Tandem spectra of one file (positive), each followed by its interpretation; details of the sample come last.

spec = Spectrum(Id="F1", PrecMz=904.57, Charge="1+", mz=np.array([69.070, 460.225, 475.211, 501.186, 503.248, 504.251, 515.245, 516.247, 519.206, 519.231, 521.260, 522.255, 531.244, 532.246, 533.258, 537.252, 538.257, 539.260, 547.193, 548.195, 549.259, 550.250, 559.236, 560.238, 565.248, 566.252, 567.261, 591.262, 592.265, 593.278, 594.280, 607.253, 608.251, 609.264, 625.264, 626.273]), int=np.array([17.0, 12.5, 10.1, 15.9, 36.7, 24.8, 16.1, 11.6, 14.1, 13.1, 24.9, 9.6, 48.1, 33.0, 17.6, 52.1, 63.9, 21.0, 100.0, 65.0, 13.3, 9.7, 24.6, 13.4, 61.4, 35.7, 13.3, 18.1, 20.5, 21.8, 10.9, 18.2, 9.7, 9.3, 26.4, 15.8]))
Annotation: Low-mass fragments fit 69.070 C5H9+. No confident formula. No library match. tR 581 s.

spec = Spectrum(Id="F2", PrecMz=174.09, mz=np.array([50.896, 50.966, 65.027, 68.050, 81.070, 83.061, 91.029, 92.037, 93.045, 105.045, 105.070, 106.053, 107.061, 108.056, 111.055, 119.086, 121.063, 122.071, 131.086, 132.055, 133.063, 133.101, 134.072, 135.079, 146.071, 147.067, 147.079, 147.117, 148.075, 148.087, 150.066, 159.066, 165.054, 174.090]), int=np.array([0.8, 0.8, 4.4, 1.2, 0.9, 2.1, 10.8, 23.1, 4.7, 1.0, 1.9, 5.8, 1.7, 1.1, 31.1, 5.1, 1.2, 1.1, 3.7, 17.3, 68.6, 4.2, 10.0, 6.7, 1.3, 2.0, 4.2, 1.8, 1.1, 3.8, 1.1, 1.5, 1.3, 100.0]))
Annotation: Low-mass fragments fit 134.072 C7H8N3+, 132.055 C7H6N3+, 131.086 C10H11+, 119.086 C9H11+. No confident formula. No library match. tR 582 s.

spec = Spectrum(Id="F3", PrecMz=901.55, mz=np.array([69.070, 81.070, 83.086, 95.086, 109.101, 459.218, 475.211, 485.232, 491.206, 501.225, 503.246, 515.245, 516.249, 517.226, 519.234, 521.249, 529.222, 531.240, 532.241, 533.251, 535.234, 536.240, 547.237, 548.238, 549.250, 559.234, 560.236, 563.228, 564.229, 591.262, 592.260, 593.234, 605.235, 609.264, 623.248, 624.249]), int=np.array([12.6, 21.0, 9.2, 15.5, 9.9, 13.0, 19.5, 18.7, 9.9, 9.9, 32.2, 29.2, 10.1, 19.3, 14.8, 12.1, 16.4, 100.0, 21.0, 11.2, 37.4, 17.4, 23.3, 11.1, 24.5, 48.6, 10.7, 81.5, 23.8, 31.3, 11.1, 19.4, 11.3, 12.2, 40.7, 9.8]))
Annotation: Low-mass fragments fit 109.101 C8H13+, 95.086 C7H11+, 83.086 C6H11+, 81.070 C6H9+, 69.070 C5H9+. No confident formula. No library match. tR 583 s.

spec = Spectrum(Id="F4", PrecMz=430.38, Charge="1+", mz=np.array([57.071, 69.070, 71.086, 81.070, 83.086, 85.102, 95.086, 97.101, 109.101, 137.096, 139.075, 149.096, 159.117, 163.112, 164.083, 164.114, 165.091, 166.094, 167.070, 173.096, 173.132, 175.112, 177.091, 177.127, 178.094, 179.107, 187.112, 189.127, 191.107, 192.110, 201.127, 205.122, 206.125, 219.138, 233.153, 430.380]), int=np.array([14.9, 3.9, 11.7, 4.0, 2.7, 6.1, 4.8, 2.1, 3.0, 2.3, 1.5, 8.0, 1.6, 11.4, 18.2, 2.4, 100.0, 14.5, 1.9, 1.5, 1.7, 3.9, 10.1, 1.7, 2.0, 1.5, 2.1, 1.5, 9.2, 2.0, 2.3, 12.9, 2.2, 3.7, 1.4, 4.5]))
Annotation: Low-mass fragments fit 163.112 C11H15O+, 149.096 C10H13O+, 85.102 C6H13+, 71.086 C5H11+. No confident formula. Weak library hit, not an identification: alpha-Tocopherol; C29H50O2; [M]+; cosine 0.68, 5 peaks. tR 583 s.

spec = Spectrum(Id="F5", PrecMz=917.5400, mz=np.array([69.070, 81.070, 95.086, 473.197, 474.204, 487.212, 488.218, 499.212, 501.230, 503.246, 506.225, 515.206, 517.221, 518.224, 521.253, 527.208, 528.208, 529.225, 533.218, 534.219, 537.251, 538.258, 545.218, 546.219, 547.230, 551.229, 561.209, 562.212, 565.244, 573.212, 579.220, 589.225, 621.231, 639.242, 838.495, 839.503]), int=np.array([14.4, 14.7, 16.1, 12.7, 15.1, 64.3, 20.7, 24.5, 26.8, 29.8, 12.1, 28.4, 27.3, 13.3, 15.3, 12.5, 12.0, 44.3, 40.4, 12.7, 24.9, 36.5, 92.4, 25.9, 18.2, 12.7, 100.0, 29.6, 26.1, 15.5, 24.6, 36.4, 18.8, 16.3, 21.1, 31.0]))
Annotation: Low-mass fragments fit 95.086 C7H11+, 81.070 C6H9+, 69.070 C5H9+. No confident formula. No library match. tR 584 s.

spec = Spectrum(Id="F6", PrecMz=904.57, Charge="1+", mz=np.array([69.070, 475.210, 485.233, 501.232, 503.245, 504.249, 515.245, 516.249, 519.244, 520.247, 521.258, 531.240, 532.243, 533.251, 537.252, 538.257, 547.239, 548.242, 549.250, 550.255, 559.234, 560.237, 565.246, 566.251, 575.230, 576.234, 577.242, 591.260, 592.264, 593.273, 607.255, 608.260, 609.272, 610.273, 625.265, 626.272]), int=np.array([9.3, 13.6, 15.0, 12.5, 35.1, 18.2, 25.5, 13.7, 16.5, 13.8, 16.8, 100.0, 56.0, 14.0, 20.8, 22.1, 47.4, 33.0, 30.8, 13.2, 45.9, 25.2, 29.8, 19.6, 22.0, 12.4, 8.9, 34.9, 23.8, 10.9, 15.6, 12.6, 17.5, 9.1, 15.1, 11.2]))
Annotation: Low-mass fragments fit 69.070 C5H9+. No confident formula. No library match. tR 585 s.

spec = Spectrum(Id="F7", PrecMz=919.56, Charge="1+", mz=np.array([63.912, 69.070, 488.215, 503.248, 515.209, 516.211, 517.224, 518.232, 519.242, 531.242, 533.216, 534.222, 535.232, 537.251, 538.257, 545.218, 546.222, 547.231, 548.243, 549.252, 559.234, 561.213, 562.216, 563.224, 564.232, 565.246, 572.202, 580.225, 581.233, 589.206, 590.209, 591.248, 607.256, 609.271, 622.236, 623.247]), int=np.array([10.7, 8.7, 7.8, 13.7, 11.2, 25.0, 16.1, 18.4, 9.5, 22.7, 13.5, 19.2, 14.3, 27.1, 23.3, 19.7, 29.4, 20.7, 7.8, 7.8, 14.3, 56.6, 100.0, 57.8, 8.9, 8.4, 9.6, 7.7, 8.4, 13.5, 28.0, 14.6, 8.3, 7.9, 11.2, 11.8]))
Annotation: Low-mass fragments fit 69.070 C5H9+. No confident formula. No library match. tR 585 s.

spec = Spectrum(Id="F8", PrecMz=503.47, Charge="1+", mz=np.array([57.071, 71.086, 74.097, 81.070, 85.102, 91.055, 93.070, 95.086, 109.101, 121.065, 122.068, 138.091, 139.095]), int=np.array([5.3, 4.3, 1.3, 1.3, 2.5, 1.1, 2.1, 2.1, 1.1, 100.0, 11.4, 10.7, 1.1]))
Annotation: Low-mass fragments fit 138.091 C8H12NO+, 121.065 C8H9O+. No confident formula. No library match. tR 586 s.

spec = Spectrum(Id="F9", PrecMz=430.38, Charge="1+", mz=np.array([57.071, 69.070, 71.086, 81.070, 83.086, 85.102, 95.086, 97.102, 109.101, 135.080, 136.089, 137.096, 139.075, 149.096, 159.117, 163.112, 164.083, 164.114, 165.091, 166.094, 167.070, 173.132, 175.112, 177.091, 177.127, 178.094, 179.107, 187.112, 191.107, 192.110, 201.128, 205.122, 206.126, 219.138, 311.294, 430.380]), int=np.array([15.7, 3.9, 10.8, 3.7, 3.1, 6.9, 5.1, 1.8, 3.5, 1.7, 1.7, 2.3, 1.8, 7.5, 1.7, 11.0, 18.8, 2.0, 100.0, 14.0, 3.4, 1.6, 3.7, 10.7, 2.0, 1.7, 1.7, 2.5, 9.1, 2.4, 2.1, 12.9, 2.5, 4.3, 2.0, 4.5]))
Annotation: Low-mass fragments fit 163.112 C11H15O+, 149.096 C10H13O+, 95.086 C7H11+, 85.102 C6H13+. No confident formula. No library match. tR 587 s.

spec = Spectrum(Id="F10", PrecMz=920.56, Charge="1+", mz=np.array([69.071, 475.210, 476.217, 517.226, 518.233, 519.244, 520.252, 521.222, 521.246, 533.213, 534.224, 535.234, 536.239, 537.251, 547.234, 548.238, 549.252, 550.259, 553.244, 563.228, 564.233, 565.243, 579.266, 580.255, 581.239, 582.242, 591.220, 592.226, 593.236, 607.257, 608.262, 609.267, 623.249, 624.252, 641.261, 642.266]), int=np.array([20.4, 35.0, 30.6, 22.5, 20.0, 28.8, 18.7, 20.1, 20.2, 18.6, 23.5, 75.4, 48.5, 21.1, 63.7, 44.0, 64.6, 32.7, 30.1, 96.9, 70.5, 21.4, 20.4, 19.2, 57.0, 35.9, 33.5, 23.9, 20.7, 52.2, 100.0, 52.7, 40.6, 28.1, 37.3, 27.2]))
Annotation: Likely formula C55H74N4O8 ([M+H]+, ion C55H75N4O8+). The selected precursor is its M+1 isotope peak. Confidence 0.74. tR 590 s.

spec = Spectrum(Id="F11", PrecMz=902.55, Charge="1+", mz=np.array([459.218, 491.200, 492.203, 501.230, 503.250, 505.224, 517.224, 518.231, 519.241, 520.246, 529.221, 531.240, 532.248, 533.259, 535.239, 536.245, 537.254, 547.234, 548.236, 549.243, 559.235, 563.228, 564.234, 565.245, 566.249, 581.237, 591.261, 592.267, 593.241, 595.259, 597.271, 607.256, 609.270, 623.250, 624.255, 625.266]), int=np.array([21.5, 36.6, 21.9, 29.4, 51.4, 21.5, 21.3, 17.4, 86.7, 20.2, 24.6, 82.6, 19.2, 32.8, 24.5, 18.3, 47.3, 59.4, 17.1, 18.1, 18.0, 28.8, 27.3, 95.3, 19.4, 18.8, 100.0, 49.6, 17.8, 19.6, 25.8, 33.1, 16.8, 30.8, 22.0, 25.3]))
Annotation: Ion formula probably C55H73N4O7+. The selected precursor is its M+1 isotope peak. Confidence 0.67. tR 591 s.

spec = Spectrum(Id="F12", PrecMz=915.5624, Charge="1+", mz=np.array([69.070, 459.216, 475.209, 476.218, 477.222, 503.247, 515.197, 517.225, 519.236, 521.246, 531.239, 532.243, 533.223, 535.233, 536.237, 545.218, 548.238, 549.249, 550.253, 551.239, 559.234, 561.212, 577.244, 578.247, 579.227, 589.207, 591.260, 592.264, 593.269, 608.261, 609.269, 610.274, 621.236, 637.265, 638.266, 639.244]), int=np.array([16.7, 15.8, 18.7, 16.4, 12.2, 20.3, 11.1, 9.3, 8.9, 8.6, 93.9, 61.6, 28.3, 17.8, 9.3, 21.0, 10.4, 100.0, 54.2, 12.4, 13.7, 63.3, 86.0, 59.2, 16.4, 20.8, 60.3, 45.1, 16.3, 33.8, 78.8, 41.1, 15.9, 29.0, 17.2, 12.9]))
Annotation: Low-mass fragments fit 69.070 C5H9+. No confident formula. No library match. tR 591 s.

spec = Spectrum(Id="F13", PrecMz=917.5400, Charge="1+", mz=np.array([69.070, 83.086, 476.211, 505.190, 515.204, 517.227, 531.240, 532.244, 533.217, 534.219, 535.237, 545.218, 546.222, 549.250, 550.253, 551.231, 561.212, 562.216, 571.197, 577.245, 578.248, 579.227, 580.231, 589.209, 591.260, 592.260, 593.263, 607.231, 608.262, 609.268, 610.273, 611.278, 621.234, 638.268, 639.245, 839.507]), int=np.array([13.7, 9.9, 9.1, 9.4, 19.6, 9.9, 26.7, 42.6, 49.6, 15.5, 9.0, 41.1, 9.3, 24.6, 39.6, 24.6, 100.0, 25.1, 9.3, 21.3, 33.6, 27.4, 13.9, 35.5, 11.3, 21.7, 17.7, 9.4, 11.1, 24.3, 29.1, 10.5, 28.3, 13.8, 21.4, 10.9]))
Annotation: Low-mass fragments fit 83.086 C6H11+, 69.070 C5H9+. No confident formula. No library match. tR 591 s.

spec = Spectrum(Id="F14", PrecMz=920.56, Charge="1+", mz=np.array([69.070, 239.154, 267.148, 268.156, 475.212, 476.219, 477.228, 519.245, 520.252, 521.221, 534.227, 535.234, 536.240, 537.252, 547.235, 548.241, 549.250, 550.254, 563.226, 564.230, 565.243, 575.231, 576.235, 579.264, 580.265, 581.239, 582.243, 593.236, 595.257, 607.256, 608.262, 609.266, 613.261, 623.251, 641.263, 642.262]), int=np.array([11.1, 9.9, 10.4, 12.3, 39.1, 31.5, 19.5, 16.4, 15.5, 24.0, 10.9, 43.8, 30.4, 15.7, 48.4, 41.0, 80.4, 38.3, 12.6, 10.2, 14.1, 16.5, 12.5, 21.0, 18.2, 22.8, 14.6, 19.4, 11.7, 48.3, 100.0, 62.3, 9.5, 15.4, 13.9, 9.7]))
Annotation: Likely formula C55H74N4O8 ([M+H]+, ion C55H75N4O8+). The selected precursor is its M+1 isotope peak. Confidence 0.72. tR 594 s.

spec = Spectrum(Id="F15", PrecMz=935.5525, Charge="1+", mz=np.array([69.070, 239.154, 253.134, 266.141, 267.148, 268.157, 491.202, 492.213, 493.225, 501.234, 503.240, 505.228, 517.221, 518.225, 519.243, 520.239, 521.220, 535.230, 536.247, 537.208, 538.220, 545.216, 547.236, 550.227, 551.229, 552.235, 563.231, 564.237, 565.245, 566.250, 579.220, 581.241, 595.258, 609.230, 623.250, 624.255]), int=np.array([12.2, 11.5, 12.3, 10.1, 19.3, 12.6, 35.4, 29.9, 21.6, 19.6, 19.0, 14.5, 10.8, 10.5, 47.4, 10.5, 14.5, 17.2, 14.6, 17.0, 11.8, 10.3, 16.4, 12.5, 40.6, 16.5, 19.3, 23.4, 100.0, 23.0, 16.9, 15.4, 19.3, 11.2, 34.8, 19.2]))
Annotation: No confident formula. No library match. tR 595 s.

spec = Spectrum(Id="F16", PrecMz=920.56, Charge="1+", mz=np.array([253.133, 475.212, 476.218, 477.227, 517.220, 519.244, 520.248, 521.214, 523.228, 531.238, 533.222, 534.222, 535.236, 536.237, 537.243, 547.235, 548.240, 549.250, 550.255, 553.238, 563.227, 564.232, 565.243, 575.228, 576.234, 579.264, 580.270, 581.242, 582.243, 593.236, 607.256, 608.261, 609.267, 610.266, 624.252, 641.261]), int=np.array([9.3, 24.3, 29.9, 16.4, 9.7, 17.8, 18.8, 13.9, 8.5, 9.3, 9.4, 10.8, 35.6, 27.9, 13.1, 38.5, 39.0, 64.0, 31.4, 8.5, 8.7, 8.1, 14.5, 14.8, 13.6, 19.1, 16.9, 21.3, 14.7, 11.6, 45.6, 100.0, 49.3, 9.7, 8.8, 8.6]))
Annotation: Likely formula C55H74N4O8 ([M+H]+, ion C55H75N4O8+). The selected precursor is its M+1 isotope peak. Confidence 0.72. tR 597 s.

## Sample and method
Organism or sample type: Euphorbiaceae
Acquired on: Q-Exactive Plus
Preparation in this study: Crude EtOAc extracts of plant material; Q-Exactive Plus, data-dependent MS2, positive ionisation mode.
Material: plant crude extract
Method: Q-Exactive Plus, ddMS2, positive mode
Setting: New Caledonia
Extract: ethyl acetate
Study: New Caledonian Euphorbiaceae part1
MassIVE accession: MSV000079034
